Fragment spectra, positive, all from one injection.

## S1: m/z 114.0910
86.060 443 [C4H8NO+ loss of C2H4] / 112.362 392 / 114.090 999 [C6H12NO+ precursor]
Call: Ion formula probably C6H12NO+. Another ion of the same compound would help confirm this. Estimated probability 0.85. RT 3.8 min.

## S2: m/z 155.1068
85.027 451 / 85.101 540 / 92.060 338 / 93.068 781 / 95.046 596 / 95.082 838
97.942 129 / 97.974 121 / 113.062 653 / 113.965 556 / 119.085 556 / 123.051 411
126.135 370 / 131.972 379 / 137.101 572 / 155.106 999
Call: Likely formula C9H14O2 ([M+H]+, ion C9H15O2+). Much of the strong signal is not assigned to this ion. RT 3.9 min.

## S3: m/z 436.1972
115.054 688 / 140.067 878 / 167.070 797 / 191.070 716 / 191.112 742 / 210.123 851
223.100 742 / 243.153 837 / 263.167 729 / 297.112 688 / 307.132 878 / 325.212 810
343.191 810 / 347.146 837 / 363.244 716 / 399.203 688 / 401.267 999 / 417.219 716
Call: Ion formula probably C22H30NO8+. This scan alone may not settle the call. RT 3.9 min.

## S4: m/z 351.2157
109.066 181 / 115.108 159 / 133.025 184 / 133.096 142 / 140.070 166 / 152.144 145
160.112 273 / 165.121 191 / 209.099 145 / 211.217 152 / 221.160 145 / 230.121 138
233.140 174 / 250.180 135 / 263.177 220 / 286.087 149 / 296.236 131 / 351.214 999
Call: Ion formula probably C20H31O5+. This scan alone may not settle the call. Much of the strong signal is not assigned to this ion. RT 3.9 min.

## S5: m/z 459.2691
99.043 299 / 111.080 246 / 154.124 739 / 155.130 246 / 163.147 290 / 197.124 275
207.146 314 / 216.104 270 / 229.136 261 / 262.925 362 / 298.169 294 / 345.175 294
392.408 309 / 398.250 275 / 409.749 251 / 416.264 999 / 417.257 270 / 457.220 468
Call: Mass differences fit C2H2O to 417.257, HNCO to 416.264. RT 3.9 min.

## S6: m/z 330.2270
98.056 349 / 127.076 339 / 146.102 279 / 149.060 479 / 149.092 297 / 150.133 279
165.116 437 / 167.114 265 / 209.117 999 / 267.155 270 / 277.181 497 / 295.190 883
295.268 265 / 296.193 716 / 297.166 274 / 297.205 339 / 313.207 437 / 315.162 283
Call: Ion formula probably C17H32NO5+. This scan alone may not settle the call. Much of the strong signal is not assigned to this ion. RT 4.0 min.

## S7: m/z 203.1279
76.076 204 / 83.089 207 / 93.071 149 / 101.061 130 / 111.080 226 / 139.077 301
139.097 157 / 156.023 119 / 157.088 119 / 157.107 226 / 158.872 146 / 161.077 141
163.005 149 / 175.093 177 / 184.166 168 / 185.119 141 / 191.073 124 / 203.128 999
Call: Ion formula probably C10H19O4+. Much of the strong signal is not assigned to this ion. RT 4.0 min.

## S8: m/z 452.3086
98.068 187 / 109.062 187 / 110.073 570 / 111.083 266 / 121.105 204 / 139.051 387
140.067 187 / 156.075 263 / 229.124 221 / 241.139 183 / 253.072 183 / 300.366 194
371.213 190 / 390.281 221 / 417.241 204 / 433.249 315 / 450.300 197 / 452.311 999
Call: No confident match or formula. RT 4.1 min.

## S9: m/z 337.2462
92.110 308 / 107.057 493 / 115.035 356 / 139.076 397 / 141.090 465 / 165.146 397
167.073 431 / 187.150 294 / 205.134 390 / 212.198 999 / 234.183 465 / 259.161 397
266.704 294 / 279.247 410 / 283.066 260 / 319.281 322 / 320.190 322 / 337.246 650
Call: Ion formula probably C17H34N2NaO3+. This scan alone may not settle the call. RT 4.1 min.

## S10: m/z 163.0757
105.033 999 [C7H5O+ loss of C3H6O] / 106.033 283 / 107.049 228 [C7H7O+ loss of C3H4O] / 139.980 107 / 151.052 270
Call: The ion is C10H11O2+. This scan alone may not settle the call. Estimated probability 0.98. RT 4.1 min.
Candidates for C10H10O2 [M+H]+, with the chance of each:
  Allyl benzoate, C=CCOC(=O)c1ccccc1: 0.43
  Benzoylacetone, CC(=O)CC(=O)c1ccccc1: 0.16
  something else: 0.41

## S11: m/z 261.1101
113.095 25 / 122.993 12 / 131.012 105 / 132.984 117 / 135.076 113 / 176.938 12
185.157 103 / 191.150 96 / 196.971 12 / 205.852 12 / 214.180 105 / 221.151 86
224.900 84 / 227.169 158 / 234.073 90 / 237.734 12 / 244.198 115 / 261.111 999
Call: Ion formula probably C13H18NaO4+. This scan alone may not settle the call. RT 4.2 min.

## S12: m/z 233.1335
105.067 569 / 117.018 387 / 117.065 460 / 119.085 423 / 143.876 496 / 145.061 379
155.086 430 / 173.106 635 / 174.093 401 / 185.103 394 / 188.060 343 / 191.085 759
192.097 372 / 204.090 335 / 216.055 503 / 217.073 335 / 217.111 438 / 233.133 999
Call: The ion is C18H17+. This scan alone may not settle the call. Much of the strong signal is not assigned to this ion. RT 4.2 min.

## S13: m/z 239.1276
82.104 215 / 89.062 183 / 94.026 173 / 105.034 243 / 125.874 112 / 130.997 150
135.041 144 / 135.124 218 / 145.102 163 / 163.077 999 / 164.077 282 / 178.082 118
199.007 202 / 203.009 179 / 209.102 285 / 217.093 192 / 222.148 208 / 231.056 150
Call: The ion is C13H19O4+. This scan alone may not settle the call. Much of the strong signal is not assigned to this ion. RT 4.2 min.

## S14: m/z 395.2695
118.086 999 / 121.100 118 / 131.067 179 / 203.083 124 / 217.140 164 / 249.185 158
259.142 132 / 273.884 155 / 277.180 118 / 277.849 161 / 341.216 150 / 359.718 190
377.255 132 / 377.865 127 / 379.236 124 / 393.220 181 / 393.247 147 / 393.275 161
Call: By mass alone: 118.086 C5H12NO2+. Formula candidates: C25H35N2O2+, score 0.24. RT 4.2 min.

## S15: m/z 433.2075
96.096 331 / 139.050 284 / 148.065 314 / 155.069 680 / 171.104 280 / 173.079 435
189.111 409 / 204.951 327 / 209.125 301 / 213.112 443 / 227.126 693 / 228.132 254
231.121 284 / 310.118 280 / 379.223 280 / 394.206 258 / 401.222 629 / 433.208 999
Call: The ion is C20H33O10+. This scan alone may not settle the call. Much of the strong signal is not assigned to this ion. RT 4.2 min.

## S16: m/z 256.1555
93.074 70 / 99.079 77 / 105.036 132 / 117.091 341 [C6H13O2+] / 119.089 65 / 123.044 91 [C7H7O2+]
126.063 87 / 163.075 999 [C10H11O2+ loss of C3H11NO2] / 164.078 144 / 181.132 68 / 181.159 67 [C12H21O+ loss of CHNO3] / 181.234 77
186.064 128 / 212.203 70 / 237.225 91 / 239.129 584 [C13H19O4+ loss of NH3] / 239.157 70 / 240.132 91
Call: Likely formula C13H18O4 ([M+NH4]+, ion C13H22NO4+). Class: Benzene and substituted derivatives. This scan alone may not settle the call. Estimated probability 0.88. RT 4.2 min.

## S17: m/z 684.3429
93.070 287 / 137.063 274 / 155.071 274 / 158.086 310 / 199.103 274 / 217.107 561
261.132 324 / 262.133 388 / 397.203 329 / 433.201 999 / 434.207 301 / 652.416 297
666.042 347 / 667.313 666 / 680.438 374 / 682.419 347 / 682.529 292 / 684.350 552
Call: Mass differences fit NH3 to 667.313. By mass alone: 93.070 C7H9+. RT 4.3 min.

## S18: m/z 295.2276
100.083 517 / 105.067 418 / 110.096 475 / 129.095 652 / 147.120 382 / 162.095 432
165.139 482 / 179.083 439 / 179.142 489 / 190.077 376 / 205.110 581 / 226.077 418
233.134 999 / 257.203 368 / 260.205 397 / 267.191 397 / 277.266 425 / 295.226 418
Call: Ion formula probably C18H31O3+. Much of the strong signal is not assigned to this ion. RT 4.3 min.

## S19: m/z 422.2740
97.101 156 [C7H13+] / 109.103 113 / 125.097 123 [C8H13O+] / 126.099 86 / 153.092 91 / 211.104 92
217.147 202 / 227.132 185 / 233.098 95 [C11H15F2O3+] / 245.139 159 [C12H21O5+] / 245.169 91 [C14H23F2O+] / 275.159 86 [C18H21F2+]
284.791 91 / 303.115 88 / 385.899 88 / 387.237 999 [C21H33F2O4+ loss of H2O + NH3] / 388.243 241 / 420.239 141
Call: Ion formula probably C21H38F2NO5+. This scan alone may not settle the call. Estimated probability 0.71. RT 4.3 min.

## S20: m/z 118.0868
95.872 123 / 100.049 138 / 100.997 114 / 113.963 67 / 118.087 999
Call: Ion formula probably C5H12NO2+. RT 4.4 min.

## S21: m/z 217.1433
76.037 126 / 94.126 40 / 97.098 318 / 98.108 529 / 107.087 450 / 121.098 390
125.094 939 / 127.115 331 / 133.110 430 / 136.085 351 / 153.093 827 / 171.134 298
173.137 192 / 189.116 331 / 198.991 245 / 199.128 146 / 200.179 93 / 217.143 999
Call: Ion formula probably C11H21O4+. Much of the strong signal is not assigned to this ion. RT 4.4 min.

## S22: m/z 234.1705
95.085 83 [C7H11+] / 97.100 75 [C7H13+] / 101.063 71 / 107.084 78 / 125.094 72 [C8H13O+] / 134.891 69
135.088 115 / 136.084 77 / 141.053 86 / 153.091 146 [C9H13O2+ loss of C2H11NO2] / 171.100 80 [C9H15O3+ loss of C2H9NO] / 184.182 95
199.132 297 [C11H19O3+ loss of H2O + NH3] / 200.136 152 / 217.111 77 / 217.144 999 [C11H21O4+ loss of NH3] / 218.147 231 / 225.109 85
Call: Ion formula probably C11H24NO4+. Estimated probability 0.60. RT 4.4 min.

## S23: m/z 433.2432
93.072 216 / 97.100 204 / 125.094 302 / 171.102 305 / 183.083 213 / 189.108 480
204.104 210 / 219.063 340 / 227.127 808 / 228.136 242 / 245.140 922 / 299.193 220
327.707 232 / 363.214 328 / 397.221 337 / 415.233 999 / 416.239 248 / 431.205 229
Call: Ion formula probably C21H37O9+. RT 4.4 min.

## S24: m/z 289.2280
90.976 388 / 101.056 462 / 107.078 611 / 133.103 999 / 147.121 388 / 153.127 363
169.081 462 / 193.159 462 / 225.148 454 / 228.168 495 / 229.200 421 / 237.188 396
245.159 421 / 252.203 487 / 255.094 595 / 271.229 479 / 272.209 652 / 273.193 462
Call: Ion formula probably C18H29N2O+. Much of the strong signal is not assigned to this ion. RT 4.5 min.

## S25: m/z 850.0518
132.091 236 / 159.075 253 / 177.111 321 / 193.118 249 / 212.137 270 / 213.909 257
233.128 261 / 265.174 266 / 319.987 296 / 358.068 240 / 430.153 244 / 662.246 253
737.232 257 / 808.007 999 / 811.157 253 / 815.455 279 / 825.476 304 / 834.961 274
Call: Mass differences fit C3H6 to 808.007. RT 4.6 min.

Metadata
Sample origin: Homo sapiens
Instrument: maXis
This injection: clinical group: healthy; time: week 9; method: C18 positive ESI, maXis Q-TOF; treatment: personal products resumed; material: skin swab, Arm
Data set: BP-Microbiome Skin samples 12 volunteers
